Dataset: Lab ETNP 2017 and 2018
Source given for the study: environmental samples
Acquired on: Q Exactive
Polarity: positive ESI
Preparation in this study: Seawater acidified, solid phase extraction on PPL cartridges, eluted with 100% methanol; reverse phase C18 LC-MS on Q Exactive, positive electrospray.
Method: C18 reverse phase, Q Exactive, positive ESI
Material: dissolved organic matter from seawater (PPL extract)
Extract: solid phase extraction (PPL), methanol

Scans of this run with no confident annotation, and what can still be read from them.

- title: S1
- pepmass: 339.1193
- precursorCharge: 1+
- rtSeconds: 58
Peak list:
275.1025=0.11 <C14H15N2O4+ loss of CH2O2 + H2O>
277.0847=0.06
277.1196=0.10 <C14H17N2O4+ loss of CH2O3>
279.0990=0.07
293.1133=0.18 <C14H17N2O5+ loss of CH2O2>
293.1484=0.07
295.1290=0.07 <C14H19N2O5+ loss of CO2>
303.0974=0.15 <C15H15N2O5+ loss of 2 H2O>
303.1339=0.10
321.0700=0.11
321.1090=0.40 <C15H17N2O6+ loss of H2O>
321.1460=0.14
322.0955=0.10
339.1201=1.00 <C15H19N2O7+ (precursor)>
$$$$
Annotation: Best ion formula, uncertain: C15H19N2O7+.

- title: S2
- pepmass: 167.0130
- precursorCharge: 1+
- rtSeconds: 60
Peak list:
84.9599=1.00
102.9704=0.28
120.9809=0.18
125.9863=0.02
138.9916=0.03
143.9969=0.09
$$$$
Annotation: Likely inorganic or metal-containing ion.

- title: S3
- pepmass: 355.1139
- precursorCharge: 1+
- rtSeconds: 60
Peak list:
248.0918=0.10 <C13H14NO4+>
249.1240=0.08 <C13H17N2O3+>
277.0810=0.09
291.0971=0.22 <C14H15N2O5+ loss of CH2O2 + H2O>
292.0809=0.10
293.1134=0.11 <C14H17N2O5+ loss of CH2O3>
295.0936=0.13 <C13H15N2O6+ loss of C2H4O2>
309.1084=0.31 <C14H17N2O6+ loss of CH2O2>
319.0912=0.26
320.0780=0.12
337.1034=0.79 <C15H17N2O7+ loss of H2O>
337.1407=0.25
338.0910=0.15
355.1139=1.00 <C15H19N2O8+ (precursor)>
$$$$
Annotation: Likely formula C15H18N2O8 ([M+H]+, ion C15H19N2O8+).

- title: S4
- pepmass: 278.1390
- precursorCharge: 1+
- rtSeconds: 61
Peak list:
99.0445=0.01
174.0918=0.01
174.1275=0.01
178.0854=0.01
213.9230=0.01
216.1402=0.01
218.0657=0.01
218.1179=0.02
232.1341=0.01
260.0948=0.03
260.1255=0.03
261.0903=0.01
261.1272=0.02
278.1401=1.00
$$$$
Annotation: Best ion formula, uncertain: C15H20NO4+.

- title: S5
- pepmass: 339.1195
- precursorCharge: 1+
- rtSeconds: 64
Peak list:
232.0971=0.06 <C13H14NO3+>
275.1021=0.16 <C14H15N2O4+ loss of CH2O2 + H2O>
277.1191=0.10 <C14H17N2O4+ loss of CH2O3>
278.1028=0.06 <C14H16NO5+ loss of CH3NO2>
293.1135=0.17 <C14H17N2O5+ loss of CH2O2>
294.0991=0.07
303.0976=0.16 <C15H15N2O5+ loss of 2 H2O>
303.1356=0.11
304.0840=0.07
321.0714=0.08
321.1094=0.51 <C15H17N2O6+ loss of H2O>
321.1467=0.13
322.0945=0.08
339.1203=1.00 <C15H19N2O7+ (precursor)>
$$$$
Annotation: Likely formula C15H18N2O7 ([M+H]+, ion C15H19N2O7+).

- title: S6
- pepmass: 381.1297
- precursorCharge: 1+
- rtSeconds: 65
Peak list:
110.0599=0.06 <C6H8NO+>
124.0755=0.07 <C7H10NO+>
289.1190=0.07 <C15H17N2O4+ loss of C2H4O4>
303.0988=0.06 <C15H15N2O5+ loss of C2H6O3>
317.1143=0.17 <C16H17N2O5+ loss of CH2O2 + H2O>
319.1314=0.07
335.0867=0.11 <C15H15N2O7+ loss of C2H6O>
335.1247=0.09 <C16H19N2O6+ loss of CH2O2>
345.1080=0.19 <C17H17N2O6+ loss of 2 H2O>
345.1461=0.07
363.0802=0.17
363.1194=0.45 <C17H19N2O7+ loss of H2O>
364.1105=0.12
381.1308=1.00 <C17H21N2O8+ (precursor)>
$$$$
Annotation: Best ion formula, uncertain: C17H21N2O8+. A better scan would help confirm this.

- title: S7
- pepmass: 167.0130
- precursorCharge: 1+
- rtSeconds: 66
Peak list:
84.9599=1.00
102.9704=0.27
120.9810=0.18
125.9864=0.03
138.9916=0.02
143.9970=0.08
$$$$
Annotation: Likely inorganic or metal-containing ion.

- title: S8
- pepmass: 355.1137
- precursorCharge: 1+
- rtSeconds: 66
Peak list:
248.0921=0.12 <C13H14NO4+>
263.1037=0.13 <C13H15N2O4+ loss of C2H4O4>
265.1188=0.11 <C13H17N2O4+ loss of C2H2O4>
291.0960=0.27 <C11H17NO8+•>
292.0818=0.14 <C14H14NO6+ loss of CH5NO2>
293.1138=0.14 <C14H17N2O5+ loss of CH2O3>
295.0941=0.13
309.1082=0.39 <C14H17N2O6+ loss of CH2O2>
319.0915=0.37
319.1293=0.11
337.1034=0.95 <C15H17N2O7+ loss of H2O>
337.1410=0.20
338.0880=0.19 <C15H16NO8+ loss of NH3>
355.1130=1.00 <C15H19N2O8+ (precursor)>
$$$$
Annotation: Likely formula C15H18N2O8 ([M+H]+, ion C15H19N2O8+).

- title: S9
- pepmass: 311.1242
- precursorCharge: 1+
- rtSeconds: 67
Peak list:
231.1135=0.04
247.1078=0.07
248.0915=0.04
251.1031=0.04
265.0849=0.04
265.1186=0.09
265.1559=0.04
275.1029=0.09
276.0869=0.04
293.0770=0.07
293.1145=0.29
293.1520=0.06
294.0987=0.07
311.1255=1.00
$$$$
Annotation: Likely formula C14H18N2O6 ([M+H]+, ion C14H19N2O6+).

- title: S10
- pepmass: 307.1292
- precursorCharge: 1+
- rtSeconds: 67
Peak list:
176.1070=0.02 <C11H14NO+>
177.1151=0.02 <C11H15NO+•>
200.1066=0.01 <C13H14NO+>
217.0978=0.02 <C12H13N2O2+ loss of C3H6O3>
243.1123=0.01 <C14H15N2O2+ loss of CH2O2 + H2O>
245.1287=0.03 <C14H17N2O2+ loss of CH2O3>
261.1245=0.03 <C14H17N2O3+ loss of CH2O2>
263.1385=0.02 <C14H19N2O3+ loss of CO2>
271.1071=0.01 <C15H15N2O3+ loss of 2 H2O>
289.0825=0.04
289.1192=0.10 <C15H17N2O4+ loss of H2O>
289.1530=0.03
290.1073=0.02
307.1306=1.00 <C15H19N2O5+ (precursor)>
$$$$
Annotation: Likely formula C15H18N2O5 ([M+H]+, ion C15H19N2O5+).

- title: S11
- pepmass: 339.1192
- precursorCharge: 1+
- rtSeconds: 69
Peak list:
231.1136=0.07 <C13H15N2O2+>
247.1085=0.08 <C13H15N2O3+ loss of C2H4O4>
260.0924=0.07 <C14H14NO4+ loss of CH5NO3>
275.1023=0.17 <C14H15N2O4+ loss of CH2O2 + H2O>
277.1198=0.08
293.1135=0.24 <C14H17N2O5+ loss of CH2O2>
295.1307=0.08
303.0975=0.14 <C15H15N2O5+ loss of 2 H2O>
303.1339=0.08
321.0694=0.10
321.1089=0.59 <C15H17N2O6+ loss of H2O>
321.1463=0.13
322.0957=0.10
339.1197=1.00 <C15H19N2O7+ (precursor)>
$$$$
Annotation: Likely formula C15H18N2O7 ([M+H]+, ion C15H19N2O7+).

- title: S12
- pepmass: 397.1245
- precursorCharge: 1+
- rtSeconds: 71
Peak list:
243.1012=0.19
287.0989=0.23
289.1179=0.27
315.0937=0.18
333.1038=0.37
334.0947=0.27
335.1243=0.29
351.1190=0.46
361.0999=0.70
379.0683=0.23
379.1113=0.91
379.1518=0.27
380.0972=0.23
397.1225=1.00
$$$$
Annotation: Best ion formula, uncertain: C17H21N2O9+. A better scan would help confirm this.

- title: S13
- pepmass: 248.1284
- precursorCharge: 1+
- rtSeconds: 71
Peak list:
184.1114=0.01 <C13H14N+ loss of CH2O2 + H2O>
186.1292=0.01
188.0698=0.01
202.0867=0.01 <C12H12NO2+ loss of C2H6O>
202.1222=0.01 <C13H16NO+ loss of CH2O2>
204.0763=0.01
204.0995=0.01
204.1157=0.01 <C13H16O2+•>
220.0975=0.01 <C12H14NO3+ loss of C2H4>
224.9283=0.01
230.0805=0.01
230.1176=0.02 <C14H16NO2+ loss of H2O>
248.1280=1.00 <C14H18NO3+ (precursor)>
$$$$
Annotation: Likely formula C14H17NO3 ([M+H]+, ion C14H18NO3+).

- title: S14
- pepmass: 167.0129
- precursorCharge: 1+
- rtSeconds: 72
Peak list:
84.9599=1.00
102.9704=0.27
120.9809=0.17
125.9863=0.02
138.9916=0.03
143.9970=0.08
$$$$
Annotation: Likely inorganic or metal-containing ion.

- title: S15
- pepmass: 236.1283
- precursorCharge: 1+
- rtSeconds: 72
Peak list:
146.0964=0.01 <C10H12N+ loss of C3H6O3>
150.0917=0.01 <C9H12NO+ loss of C4H6O2>
162.0912=0.02 <C10H12NO+ loss of C3H6O2>
174.1279=0.01 <C12H16N+ loss of CH2O3>
176.1069=0.02 <C11H14NO+ loss of C2H4O2>
190.0861=0.02 <C11H12NO2+ loss of C2H6O>
190.1224=0.01 <C12H16NO+ loss of CH2O2>
192.1019=0.02 <C11H14NO2+ loss of C2H4O>
200.1074=0.01 <C13H14NO+ loss of 2 H2O>
208.0966=0.01 <C11H14NO3+ loss of C2H4>
212.9653=0.03
218.0822=0.02
218.1168=0.05 <C13H16NO2+ loss of H2O>
236.1281=1.00 <C13H18NO3+ (precursor)>
$$$$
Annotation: Likely formula C13H17NO3 ([M+H]+, ion C13H18NO3+).
Ranked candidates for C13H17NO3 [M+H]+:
16% Virosine B, O=C1C=C2CC3C(O)CC2(O1)C1CCCCN31
4% O=C1C=C2CC(O)C3CC2(O1)C1CCCCN31
3% O=C1C=C2C(O)CC3CC2(O1)C1CCCCN31
77% not listed
